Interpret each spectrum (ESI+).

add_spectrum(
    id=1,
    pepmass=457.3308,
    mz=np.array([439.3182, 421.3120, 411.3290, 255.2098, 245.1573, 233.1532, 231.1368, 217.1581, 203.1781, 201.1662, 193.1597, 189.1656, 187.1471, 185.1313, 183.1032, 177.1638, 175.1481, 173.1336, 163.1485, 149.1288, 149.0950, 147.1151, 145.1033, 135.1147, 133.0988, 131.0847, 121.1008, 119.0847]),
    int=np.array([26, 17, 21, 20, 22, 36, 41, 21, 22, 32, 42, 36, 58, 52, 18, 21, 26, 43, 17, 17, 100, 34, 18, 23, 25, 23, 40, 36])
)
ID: The ion is C29H45O4+. This scan alone may not settle the call. RT 6.4 min.

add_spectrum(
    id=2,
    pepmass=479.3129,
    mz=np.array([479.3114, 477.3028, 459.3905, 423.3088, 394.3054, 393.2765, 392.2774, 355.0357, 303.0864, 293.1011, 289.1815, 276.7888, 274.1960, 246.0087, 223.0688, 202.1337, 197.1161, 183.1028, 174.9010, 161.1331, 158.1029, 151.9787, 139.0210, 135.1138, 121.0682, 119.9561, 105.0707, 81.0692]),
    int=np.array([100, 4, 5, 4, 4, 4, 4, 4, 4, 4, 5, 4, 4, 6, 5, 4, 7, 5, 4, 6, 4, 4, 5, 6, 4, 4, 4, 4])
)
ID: Ion formula probably C29H44NaO4+. This scan alone may not settle the call. RT 6.4 min.

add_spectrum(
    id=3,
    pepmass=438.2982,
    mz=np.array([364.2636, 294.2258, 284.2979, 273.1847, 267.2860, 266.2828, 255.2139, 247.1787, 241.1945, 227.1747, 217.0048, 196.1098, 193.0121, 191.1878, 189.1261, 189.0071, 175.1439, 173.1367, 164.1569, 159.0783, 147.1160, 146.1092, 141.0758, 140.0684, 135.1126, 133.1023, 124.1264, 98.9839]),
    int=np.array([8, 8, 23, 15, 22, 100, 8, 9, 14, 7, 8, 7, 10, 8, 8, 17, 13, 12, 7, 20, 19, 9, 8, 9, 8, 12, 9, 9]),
    assignment=["", "", "", "C18H25O2+ (loss of C3H20NO4P)", "", "C18H36N+ (loss of C3H9O6P)", "", "", "C18H25+ (loss of C3H20NO6P)", "", "", "C7H19NO3P+", "", "", "", "", "", "", "", "", "C11H15+", "", "", "", "", "", "", "H4O4P+"]
)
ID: Likely the lipid LPE O-16:1 (C21H44NO6P, [M+H]+). This scan alone may not settle the call. RT 6.6 min.

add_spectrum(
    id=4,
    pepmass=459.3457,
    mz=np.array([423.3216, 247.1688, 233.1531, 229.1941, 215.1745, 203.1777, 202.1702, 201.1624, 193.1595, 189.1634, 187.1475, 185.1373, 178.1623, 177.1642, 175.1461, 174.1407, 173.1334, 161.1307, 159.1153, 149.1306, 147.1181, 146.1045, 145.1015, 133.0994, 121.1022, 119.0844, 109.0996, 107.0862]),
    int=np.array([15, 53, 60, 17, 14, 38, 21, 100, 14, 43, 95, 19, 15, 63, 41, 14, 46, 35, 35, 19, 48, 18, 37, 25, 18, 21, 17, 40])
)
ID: The ion is C29H47O4+. This scan alone may not settle the call. RT 6.6 min.

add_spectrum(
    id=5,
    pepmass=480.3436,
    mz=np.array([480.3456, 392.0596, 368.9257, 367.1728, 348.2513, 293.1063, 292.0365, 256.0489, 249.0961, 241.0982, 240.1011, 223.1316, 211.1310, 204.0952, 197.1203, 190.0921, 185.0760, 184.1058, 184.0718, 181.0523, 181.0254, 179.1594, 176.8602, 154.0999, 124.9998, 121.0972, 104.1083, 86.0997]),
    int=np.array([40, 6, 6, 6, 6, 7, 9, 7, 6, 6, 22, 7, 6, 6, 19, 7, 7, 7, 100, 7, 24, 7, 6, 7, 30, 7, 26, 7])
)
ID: The ion is C24H51NO6P+. This scan alone may not settle the call. RT 6.8 min.

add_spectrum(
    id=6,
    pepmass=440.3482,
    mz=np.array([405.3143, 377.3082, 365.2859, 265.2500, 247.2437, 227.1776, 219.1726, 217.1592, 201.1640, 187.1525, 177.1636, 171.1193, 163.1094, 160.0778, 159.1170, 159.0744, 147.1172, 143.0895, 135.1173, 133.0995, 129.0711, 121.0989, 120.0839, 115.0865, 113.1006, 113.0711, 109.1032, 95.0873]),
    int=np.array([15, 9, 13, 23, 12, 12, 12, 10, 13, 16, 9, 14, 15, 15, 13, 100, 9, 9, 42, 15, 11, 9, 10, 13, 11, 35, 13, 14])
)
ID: Ion C24H46N3O4+, likely [M+H]+ of C24H45N3O4; structure open. RT 7.0 min.

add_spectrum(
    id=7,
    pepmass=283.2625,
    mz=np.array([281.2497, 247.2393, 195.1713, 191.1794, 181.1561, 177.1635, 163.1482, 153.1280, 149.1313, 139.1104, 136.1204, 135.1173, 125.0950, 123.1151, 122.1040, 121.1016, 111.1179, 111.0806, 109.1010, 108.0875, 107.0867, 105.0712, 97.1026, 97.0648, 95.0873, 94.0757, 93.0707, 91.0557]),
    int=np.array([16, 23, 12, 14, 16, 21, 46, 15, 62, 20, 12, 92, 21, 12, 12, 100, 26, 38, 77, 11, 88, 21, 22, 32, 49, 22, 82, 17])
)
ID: The ion is C18H35O2+. This ion alone may not settle the call. RT 7.0 min.

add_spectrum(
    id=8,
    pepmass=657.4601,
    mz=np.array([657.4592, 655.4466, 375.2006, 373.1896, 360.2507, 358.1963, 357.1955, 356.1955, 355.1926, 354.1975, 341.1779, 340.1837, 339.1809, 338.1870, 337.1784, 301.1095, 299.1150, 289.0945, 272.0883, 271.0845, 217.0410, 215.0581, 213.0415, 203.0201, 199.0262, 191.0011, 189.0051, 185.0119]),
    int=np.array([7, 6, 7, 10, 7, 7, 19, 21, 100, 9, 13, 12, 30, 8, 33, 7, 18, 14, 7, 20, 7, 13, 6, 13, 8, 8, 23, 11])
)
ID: Tentative formulas, best first: C35H66N2O7P+ (score 0.13, explains 96%). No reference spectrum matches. RT 7.1 min.

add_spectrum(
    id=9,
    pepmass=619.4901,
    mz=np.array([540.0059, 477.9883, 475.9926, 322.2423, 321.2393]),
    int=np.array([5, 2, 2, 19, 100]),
    assignment=["", "", "", "", "C18H34NaO3+"]
)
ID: Ion formula probably C36H68NaO6+. RT 7.2 min.

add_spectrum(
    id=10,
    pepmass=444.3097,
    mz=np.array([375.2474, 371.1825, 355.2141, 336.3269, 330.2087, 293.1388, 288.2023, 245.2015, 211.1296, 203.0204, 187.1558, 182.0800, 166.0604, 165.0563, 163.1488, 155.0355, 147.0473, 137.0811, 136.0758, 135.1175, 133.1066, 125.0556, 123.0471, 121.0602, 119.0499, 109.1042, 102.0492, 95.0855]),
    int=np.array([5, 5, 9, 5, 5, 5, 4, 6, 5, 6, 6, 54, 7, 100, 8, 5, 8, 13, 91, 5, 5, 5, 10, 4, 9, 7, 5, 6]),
    assignment=["", "", "", "", "", "", "", "", "", "", "", "", "", "C12H7N+•", "C12H19+", "", "", "", "C8H10NO+", "C10H15+", "", "", "", "", "C8H7O+", "", "", "C7H11+"]
)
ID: Tentatively the lipid FA 18:2 amide of tyrosine (C27H41NO4, [M+H]+). This scan alone may not settle the call. RT 7.2 min.

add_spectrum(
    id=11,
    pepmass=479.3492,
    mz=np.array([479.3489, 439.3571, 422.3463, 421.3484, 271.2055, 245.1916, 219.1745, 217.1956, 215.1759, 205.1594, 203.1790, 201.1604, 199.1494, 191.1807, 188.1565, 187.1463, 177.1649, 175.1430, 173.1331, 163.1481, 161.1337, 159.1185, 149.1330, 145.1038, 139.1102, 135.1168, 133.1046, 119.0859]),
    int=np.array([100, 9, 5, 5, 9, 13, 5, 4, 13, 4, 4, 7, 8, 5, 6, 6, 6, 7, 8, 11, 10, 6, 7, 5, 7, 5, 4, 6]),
    assignment=["precursor", "C30H47O2+ (loss of HNaO)", "", "", "C19H27O+", "", "C15H23O+", "C16H25+", "", "C14H21O+", "C15H23+", "", "", "", "C14H20+•", "", "", "", "C13H17+", "C12H19+", "", "", "C11H17+", "", "C7H16NaO+", "C10H15+", "", "C9H11+"]
)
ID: Ion formula probably C30H48NaO3+. RT 7.4 min.

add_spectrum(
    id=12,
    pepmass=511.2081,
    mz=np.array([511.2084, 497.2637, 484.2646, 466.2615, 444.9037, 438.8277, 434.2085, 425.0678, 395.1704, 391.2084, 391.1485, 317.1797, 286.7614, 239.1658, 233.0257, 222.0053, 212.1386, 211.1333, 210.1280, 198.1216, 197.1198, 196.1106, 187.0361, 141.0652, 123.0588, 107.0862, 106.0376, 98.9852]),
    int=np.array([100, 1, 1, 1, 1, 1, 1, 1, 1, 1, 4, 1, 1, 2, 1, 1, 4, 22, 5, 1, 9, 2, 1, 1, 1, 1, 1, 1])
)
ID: Ion formula probably C30H32NaO6+. This ion alone may not settle the call. RT 7.5 min.

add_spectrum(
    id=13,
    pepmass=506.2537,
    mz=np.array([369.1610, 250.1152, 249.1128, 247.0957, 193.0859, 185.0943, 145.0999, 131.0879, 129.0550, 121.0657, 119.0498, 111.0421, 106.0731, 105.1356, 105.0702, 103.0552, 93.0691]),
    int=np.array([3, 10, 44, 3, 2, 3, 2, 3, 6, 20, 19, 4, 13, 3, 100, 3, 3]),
    assignment=["", "", "C14H17O4+", "", "", "", "", "", "C6H9O3+", "", "C8H7O+", "", "", "", "C8H9+", "", ""]
)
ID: Tentatively Cc1ccc(C2OCC(C3OC(c4ccc(C)cc4)OC4COC(c5ccc(C)cc5)OC43)O2)cc1 or a related isomer (C30H32O6, [M+NH4]+). RT 7.5 min.
Ranked candidates for C30H32O6 [M+NH4]+: Cc1ccc(C2OCC(C3OC(c4ccc(C)cc4)OC4COC(c5ccc(C)cc5)OC43)O2)cc1: 0.19 | something else: 0.81

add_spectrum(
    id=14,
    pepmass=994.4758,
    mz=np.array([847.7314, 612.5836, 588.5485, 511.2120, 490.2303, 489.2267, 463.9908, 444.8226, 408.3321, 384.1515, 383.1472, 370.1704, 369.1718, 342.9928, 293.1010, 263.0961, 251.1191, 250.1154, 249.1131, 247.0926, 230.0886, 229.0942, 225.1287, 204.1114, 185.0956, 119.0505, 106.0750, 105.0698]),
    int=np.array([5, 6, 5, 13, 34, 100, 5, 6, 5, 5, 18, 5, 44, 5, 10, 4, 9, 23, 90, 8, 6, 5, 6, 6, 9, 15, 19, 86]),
    assignment=["", "", "", "C32H31O6+", "", "C30H33O6+", "", "", "C21H46NO6+", "", "C22H23O6+", "C14H28NO10+", "C25H23NO2+•", "C12H7O12+", "C15H17O6+", "", "", "", "C14H17O4+", "", "", "", "", "", "C13H13O+", "", "", "C8H9+"]
)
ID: Ion formula probably C60H68NO12+. This ion alone may not settle the call. RT 7.5 min.

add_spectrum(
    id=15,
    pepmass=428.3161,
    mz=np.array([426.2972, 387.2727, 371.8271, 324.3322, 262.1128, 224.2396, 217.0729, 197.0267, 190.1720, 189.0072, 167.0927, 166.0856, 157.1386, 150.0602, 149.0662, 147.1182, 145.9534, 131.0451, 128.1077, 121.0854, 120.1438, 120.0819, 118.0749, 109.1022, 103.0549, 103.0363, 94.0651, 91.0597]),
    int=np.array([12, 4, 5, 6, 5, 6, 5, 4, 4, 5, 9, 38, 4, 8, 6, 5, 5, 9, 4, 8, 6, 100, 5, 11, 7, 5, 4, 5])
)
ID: The ion is C27H42NO3+. RT 7.9 min.

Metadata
Organism or sample type: Mus musculus
Acquired on: impact
This injection: material: caecum tissue; health: healthy; method: C18 RP-UHPLC, Bruker Maxis Impact, positive ESI; extract: methanol-water (1:1)
Data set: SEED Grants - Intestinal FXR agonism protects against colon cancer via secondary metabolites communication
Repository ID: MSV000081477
